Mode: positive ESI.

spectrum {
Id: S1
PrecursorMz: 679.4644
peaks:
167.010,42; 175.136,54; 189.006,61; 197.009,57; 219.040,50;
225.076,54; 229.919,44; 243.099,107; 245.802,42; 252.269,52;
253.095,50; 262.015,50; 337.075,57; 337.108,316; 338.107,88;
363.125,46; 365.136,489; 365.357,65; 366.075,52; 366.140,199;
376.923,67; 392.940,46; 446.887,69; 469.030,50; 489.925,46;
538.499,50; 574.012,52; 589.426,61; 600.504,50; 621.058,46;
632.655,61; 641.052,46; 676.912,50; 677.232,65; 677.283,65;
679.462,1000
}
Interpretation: Ion formula probably C33H68NaO12+. This ion alone may not settle the call. tR 5.1 min.

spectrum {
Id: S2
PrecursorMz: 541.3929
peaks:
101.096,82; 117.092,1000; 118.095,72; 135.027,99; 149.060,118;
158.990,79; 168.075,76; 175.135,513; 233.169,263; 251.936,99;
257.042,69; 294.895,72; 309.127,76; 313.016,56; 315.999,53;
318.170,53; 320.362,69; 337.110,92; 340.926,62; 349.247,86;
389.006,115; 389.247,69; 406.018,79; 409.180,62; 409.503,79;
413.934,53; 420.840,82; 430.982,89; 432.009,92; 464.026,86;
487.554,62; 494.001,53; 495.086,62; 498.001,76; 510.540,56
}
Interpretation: [M+H]+ of C27H56O10, probably PPG (9), CC(O)COC(C)COC(C)COC(C)COC(C)COC(C)COC(C)COC(C)COC(C)CO. Likely class: Organooxygen compounds. tR 4.5 min.
Annotated peaks: 101.096 = C6H13O+; 117.092 = C6H13O2+; 149.060 = C9H9O2+
Chance of each structure for C27H56O10 [M+H]+: PPG (9), CC(O)COC(C)COC(C)COC(C)COC(C)COC(C)COC(C)COC(C)COC(C)CO: 0.83; other: 0.17

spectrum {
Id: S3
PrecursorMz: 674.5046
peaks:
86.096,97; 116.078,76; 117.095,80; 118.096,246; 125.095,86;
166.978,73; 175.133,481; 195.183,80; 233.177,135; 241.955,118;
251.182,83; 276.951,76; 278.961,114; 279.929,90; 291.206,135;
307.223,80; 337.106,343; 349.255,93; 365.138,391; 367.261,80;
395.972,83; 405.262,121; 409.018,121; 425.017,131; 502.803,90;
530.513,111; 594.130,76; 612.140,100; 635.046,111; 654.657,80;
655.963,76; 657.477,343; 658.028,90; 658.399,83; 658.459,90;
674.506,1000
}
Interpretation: Ion formula probably C33H72NO12+. A better scan would help confirm this. tR 5.1 min.

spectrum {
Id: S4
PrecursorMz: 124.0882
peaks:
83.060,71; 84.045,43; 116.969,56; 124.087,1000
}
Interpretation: Ion formula probably C6H10N3+. tR 4.3 min.

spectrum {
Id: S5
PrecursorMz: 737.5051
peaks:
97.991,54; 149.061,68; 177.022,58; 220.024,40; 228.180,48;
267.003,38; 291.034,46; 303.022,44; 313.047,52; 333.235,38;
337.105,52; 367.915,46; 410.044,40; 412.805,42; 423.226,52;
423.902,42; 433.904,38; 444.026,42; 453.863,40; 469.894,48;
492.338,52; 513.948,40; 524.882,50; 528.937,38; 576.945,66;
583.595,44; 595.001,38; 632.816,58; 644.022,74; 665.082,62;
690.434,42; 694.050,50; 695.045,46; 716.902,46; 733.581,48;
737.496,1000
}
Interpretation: Composition C36H74NaO13+; not identified further. This ion alone may not settle the call. tR 5.4 min.

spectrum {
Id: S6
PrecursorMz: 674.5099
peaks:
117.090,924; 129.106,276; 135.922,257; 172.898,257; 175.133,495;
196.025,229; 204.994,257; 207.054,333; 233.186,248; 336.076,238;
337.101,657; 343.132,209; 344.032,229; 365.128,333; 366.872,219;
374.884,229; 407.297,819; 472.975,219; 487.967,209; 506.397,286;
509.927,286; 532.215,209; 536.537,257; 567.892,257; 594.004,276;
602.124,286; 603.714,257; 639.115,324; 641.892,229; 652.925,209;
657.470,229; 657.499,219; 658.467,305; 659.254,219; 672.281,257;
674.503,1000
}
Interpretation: Ion formula probably C33H72NO12+. A better scan would help confirm this. Some main peaks are unassigned, so the spectrum may be mixed. tR 5.1 min.

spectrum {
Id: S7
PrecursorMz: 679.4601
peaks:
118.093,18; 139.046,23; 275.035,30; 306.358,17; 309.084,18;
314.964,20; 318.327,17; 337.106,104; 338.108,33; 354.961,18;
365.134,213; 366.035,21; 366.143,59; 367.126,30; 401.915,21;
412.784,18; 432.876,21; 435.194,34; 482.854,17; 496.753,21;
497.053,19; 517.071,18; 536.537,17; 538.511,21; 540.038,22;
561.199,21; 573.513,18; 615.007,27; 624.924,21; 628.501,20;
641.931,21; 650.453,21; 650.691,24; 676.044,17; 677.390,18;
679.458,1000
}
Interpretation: Ion formula probably C33H68NaO12+. This ion alone may not settle the call. tR 5.1 min.

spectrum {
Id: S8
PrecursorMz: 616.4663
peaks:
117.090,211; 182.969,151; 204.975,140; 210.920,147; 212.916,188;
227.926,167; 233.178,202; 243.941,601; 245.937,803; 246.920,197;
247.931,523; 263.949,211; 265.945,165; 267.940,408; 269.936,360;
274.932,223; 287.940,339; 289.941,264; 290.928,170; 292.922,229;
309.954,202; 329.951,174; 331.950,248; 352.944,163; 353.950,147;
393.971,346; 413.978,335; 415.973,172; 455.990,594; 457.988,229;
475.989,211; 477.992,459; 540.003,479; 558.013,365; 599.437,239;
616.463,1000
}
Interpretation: Ion formula probably C30H66NO11+. A better scan would help confirm this. Some main peaks are unassigned, so the spectrum may be mixed. tR 4.9 min.

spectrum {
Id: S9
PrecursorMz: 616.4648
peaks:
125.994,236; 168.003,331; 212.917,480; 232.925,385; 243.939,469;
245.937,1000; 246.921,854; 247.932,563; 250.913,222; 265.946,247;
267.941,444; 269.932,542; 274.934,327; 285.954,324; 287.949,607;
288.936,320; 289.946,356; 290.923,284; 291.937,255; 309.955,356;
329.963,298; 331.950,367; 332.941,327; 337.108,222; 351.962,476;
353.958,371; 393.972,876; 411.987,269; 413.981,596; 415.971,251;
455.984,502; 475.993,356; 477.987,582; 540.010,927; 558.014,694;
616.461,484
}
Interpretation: Composition C30H66NO11+; not identified further. A better scan would help confirm this. Some main peaks are unassigned, so the spectrum may be mixed. tR 4.8 min.

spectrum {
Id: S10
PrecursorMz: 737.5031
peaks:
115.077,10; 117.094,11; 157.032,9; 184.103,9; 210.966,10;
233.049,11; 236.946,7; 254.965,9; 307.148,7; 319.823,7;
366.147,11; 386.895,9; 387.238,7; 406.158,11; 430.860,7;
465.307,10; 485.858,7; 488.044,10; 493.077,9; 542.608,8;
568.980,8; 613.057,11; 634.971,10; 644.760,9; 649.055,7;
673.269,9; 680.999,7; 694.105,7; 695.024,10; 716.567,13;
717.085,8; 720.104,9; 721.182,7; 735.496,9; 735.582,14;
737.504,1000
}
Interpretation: Composition C36H74NaO13+; not identified further. This ion alone may not settle the call. tR 5.4 min.

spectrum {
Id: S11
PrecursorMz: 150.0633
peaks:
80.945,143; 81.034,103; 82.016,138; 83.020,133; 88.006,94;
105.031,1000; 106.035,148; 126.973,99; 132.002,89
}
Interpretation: Composition C9H9O2+; not identified further. The selected precursor is its M+1 isotope peak. tR 2.8 min.

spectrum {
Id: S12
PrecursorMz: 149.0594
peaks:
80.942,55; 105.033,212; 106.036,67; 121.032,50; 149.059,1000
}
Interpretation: Likely formula C9H8O2 ([M+H]+, ion C9H9O2+). tR 4.7 min.
Annotated peaks: 105.033 = C7H5O+ (C2H4O lost); 149.059 = C9H9O2+ (precursor)
Chance of each structure for C9H8O2 [M+H]+: Vinyl benzoate, C=COC(=O)c1ccccc1: 0.30; CCc1ccc(C=O)c2c1O2: 0.14; 3,4-dihydro-2H-benzo[b][1,4]dioxepine, C1=C=CC2=C(C=1)OCCCO2: 0.13; other: 0.43

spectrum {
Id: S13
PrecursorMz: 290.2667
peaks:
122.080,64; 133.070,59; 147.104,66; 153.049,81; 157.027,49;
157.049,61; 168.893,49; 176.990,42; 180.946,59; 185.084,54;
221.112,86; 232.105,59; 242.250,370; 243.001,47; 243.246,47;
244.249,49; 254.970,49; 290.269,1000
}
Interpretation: Ion formula probably C16H36NO3+. A better scan would help confirm this. tR 4.6 min.

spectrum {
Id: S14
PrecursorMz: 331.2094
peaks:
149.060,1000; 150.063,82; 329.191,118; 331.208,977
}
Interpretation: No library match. No confident formula. tR 3.1 min.

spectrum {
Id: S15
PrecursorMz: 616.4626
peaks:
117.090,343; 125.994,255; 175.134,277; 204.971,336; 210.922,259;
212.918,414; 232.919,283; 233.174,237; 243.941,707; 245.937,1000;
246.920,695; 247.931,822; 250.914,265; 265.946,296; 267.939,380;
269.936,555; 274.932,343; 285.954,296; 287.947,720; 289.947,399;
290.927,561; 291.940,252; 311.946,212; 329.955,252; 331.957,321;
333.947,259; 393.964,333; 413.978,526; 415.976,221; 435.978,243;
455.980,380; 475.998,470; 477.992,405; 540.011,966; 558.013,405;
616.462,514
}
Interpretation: Ion formula probably C30H66NO11+. A better scan would help confirm this. Some main peaks are unassigned, so the spectrum may be mixed. tR 4.9 min.

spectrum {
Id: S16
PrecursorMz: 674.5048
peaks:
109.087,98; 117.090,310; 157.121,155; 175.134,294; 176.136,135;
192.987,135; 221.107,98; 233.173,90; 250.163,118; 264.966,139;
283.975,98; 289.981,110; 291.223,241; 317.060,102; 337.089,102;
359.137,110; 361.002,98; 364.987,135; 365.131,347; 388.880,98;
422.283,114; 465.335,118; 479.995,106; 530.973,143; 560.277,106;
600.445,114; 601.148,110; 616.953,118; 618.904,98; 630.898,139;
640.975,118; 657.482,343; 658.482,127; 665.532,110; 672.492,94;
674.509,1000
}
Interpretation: Ion formula probably C33H72NO12+. A better scan would help confirm this. tR 5.2 min.

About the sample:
Mass spectrometer: impact
Run type: blank
Method: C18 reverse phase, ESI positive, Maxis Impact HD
Dataset: Malawi Legume Study
Tags: Stool, metabolomics
